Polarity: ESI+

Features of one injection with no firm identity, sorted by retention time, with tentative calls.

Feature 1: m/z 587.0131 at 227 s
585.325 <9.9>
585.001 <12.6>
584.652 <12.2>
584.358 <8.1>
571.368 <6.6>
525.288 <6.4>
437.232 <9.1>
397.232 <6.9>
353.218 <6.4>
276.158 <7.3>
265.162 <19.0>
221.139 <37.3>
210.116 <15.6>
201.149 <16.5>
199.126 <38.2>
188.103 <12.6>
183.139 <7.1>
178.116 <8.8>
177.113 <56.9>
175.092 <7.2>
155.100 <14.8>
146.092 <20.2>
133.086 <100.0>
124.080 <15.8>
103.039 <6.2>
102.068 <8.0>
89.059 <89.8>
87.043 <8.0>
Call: Low-mass fragments fit 146.092 C5H12N3O2+, 133.086 C6H13O3+, 103.039 C4H7O3+, 89.059 C4H9O2+, 87.043 C4H7O2+.

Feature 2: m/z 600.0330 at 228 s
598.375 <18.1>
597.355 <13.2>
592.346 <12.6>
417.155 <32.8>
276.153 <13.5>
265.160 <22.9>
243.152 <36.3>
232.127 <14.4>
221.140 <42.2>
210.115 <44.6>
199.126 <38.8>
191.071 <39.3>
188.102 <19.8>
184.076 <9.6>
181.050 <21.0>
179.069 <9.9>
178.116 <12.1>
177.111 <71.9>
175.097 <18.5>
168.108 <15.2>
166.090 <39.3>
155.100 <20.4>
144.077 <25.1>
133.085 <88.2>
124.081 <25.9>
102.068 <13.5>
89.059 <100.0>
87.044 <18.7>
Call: Low-mass fragments fit 144.077 C5H10N3O2+, 89.059 C4H9O2+, 87.044 C4H7O2+.

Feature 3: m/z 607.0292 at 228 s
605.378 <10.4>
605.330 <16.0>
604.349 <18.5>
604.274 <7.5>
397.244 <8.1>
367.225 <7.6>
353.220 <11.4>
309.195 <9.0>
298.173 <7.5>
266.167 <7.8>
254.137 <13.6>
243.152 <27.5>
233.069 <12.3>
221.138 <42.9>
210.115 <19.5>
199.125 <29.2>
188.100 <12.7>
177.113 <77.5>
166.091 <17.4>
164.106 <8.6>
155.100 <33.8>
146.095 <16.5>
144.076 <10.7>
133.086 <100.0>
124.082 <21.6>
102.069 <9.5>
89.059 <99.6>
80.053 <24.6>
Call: Low-mass fragments fit 144.076 C5H10N3O2+, 133.086 C6H13O3+, 89.059 C4H9O2+.

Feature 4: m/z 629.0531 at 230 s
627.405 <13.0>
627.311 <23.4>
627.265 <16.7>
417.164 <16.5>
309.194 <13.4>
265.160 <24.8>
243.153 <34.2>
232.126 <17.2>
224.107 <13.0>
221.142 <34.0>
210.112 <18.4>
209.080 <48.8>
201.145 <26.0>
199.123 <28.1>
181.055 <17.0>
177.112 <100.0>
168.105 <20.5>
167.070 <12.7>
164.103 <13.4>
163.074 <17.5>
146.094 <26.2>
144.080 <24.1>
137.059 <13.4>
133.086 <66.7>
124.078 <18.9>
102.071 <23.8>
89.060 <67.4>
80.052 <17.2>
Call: Low-mass fragments fit 144.080 C10H10N+, 133.086 C6H13O3+, 89.060 C4H9O2+.

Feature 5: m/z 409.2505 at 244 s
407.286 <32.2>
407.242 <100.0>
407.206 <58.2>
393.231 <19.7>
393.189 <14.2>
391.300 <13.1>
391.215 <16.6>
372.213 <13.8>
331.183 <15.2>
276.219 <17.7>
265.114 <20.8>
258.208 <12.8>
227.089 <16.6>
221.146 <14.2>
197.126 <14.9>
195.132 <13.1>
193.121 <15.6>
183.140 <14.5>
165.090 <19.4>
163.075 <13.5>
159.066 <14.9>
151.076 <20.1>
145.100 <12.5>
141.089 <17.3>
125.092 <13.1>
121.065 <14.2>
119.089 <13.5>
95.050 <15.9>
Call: Low-mass fragments fit 151.076 C9H11O2+, 145.100 C11H13+, 121.065 C8H9O+.

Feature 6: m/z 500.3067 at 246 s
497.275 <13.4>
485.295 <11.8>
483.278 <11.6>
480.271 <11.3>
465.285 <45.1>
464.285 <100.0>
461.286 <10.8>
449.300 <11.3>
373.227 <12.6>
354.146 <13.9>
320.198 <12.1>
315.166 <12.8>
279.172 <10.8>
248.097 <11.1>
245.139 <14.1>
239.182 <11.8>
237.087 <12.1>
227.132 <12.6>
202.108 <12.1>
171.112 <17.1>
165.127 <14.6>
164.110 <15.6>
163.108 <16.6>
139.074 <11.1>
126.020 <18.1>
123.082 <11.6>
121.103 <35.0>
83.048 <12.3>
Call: Losses from the precursor: NH3 to 483.278, 2 H2O to 464.285. Low-mass fragments fit 165.127 C11H17O+, 163.108 C6H15N2O3+.

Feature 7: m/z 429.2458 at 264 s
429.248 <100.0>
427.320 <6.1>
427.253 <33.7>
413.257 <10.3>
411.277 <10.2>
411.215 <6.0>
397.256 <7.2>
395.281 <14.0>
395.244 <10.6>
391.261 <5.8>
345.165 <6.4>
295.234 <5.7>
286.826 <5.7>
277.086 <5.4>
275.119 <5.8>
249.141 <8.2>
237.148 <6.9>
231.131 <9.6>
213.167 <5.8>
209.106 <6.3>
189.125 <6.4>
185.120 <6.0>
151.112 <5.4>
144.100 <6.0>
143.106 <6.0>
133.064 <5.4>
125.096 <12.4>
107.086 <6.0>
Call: Low-mass fragments fit 151.112 C10H15O+, 143.106 C8H15O2+, 125.096 C8H13O+, 107.086 C8H11+.

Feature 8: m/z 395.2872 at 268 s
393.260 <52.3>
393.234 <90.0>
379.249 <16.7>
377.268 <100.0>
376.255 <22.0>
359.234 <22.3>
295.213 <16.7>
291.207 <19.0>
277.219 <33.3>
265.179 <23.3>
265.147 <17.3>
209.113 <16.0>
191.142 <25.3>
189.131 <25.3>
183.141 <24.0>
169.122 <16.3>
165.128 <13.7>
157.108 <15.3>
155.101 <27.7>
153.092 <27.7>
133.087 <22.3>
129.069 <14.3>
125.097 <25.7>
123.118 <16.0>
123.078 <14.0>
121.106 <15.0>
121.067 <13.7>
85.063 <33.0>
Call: Low-mass fragments fit 165.128 C11H17O+, 157.108 C6H13N4O+, 125.097 C8H13O+.

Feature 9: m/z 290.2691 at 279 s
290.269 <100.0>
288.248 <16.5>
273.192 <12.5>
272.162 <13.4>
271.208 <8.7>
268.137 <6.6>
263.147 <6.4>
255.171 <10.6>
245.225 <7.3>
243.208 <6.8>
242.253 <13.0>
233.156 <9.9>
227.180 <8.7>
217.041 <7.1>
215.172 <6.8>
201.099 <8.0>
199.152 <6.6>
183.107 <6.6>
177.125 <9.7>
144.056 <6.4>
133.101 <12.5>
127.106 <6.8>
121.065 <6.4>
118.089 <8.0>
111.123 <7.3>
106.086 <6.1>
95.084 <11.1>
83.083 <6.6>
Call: Ion formula probably C16H36NO3+. This ion alone may not settle the call.

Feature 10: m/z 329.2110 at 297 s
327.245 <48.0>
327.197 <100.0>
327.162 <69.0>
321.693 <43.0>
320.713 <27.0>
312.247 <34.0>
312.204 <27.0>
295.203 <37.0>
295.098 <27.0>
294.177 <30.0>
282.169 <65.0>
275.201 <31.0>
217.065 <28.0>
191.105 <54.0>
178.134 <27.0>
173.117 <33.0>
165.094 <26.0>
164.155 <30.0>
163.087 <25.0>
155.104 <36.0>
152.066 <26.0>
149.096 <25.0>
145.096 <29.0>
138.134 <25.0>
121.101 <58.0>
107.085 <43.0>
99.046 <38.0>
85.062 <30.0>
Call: Ion formula probably C21H29O3+.

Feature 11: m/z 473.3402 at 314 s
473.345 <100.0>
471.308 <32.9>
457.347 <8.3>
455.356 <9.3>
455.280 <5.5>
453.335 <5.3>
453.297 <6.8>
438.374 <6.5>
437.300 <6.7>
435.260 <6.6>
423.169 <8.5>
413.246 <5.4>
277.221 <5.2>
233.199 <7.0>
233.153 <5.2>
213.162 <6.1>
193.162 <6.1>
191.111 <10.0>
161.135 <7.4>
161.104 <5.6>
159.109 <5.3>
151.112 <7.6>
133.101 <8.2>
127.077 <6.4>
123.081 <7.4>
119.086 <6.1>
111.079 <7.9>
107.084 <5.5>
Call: Low-mass fragments fit 151.112 C10H15O+, 133.101 C10H13+, 123.081 C8H11O+, 119.086 C9H11+.

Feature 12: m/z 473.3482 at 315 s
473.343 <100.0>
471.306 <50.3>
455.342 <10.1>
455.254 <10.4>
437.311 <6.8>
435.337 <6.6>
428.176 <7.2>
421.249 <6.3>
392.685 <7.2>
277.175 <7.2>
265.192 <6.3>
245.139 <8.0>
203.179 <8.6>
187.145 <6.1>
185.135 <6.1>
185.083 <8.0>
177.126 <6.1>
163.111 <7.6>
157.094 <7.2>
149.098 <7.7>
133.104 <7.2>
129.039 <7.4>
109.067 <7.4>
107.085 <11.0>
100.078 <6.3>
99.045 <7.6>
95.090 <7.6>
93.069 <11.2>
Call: Low-mass fragments fit 107.085 C8H11+, 93.069 C7H9+.

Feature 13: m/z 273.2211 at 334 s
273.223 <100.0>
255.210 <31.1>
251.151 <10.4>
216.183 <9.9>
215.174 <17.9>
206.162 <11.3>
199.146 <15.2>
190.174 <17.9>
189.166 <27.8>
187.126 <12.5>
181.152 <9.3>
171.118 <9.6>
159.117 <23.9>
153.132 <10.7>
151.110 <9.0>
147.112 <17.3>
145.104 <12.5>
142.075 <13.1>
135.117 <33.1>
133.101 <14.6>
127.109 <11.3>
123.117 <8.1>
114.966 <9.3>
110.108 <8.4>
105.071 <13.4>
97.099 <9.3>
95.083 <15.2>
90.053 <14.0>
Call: Losses from the precursor: H2O to 255.210. Low-mass fragments fit 159.117 C12H15+, 135.117 C10H15+, 133.101 C10H13+, 123.117 C9H15+.

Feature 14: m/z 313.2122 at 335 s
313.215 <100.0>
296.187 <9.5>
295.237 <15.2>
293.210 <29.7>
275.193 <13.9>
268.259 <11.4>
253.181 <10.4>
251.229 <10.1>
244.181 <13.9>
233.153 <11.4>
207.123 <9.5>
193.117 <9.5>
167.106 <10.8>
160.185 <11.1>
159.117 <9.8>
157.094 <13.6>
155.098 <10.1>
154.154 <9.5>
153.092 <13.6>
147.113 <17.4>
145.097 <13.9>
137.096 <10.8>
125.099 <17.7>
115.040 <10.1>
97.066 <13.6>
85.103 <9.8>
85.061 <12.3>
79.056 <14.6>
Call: Low-mass fragments fit 159.117 C12H15+, 145.097 C6H13N2O2+, 137.096 C9H13O+.

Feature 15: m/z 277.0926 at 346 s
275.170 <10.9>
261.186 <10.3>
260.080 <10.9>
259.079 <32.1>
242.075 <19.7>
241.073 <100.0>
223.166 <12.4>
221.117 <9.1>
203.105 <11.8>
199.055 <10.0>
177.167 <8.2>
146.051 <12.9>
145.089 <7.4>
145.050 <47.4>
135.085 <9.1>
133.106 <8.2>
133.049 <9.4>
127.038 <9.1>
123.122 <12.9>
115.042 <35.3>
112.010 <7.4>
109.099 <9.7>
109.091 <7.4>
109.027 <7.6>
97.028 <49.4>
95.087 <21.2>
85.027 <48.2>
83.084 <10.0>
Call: Ion formula probably C11H17O8+.

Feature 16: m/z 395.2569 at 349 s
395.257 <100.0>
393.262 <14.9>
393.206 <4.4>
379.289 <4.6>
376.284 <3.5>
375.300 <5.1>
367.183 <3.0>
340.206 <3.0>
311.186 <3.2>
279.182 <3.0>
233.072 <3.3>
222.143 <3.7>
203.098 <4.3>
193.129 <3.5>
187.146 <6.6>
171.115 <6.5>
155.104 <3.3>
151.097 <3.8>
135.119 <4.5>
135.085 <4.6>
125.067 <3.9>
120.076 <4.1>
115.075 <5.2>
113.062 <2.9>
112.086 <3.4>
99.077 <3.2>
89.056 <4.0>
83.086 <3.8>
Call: Low-mass fragments fit 83.086 C6H11+.

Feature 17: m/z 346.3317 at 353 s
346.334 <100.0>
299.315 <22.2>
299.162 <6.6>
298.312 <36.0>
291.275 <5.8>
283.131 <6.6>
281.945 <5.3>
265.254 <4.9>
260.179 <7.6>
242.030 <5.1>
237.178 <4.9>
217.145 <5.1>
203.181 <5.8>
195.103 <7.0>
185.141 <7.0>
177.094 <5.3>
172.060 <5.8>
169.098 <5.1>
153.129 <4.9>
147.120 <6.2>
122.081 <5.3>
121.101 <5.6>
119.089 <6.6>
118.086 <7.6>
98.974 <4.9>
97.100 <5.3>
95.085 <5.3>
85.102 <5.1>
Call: Low-mass fragments fit 122.081 C4H12NO3+, 121.101 C9H13+, 118.086 C5H12NO2+, 95.085 C7H11+.

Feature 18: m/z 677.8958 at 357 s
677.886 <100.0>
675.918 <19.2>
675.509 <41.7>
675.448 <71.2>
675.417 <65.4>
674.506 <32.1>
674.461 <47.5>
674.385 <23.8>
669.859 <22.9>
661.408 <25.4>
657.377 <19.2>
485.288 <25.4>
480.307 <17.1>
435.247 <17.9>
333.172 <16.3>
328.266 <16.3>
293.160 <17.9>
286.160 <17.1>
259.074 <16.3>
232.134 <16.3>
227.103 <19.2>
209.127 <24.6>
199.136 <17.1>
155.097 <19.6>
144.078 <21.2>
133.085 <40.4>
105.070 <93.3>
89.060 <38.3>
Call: Low-mass fragments fit 105.070 C8H9+, 89.060 C4H9O2+.

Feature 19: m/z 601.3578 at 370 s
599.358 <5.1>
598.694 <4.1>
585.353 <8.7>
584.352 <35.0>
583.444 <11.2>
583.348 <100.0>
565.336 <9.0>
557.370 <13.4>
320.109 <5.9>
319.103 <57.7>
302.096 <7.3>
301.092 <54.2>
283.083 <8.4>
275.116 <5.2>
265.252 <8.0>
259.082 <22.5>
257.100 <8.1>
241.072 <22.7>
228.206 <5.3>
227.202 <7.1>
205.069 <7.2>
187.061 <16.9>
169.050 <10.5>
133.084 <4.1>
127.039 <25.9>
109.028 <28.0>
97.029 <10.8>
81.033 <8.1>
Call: Low-mass fragments fit 127.039 C6H7O3+, 97.029 C5H5O2+, 81.033 C5H5O+. Candidate ion formulas, none certain: C30H50N4NaO7+ 0.29.
